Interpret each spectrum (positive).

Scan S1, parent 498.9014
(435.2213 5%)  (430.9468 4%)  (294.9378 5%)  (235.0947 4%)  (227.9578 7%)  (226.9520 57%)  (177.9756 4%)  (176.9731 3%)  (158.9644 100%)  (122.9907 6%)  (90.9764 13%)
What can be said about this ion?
Reads as inorganic or metal-containing ion. tR 49.5 min.

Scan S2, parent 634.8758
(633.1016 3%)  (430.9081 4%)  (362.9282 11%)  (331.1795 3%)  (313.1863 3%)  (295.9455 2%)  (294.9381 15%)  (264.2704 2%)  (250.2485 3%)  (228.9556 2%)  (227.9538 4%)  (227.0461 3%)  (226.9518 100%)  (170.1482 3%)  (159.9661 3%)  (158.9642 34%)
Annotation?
Reads as inorganic or metal-containing ion. tR 49.5 min.

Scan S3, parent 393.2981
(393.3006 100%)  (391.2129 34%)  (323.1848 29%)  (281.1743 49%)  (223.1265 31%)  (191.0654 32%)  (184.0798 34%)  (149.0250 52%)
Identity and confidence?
Best ion formula, uncertain: C22H42NaO4+. This scan alone may not settle the call. tR 49.5 min.

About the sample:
Species: Pseudomonas aeruginosa
Mass spectrometer: maXis
Preparation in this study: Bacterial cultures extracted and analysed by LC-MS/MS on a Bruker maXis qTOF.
Strain: PAO1 phzF2 transposon mutant
Genotype: phzF2 transposon insertion mutant
Project: Paeruginosa PAO1 - PhzF2 metabolomics
Repository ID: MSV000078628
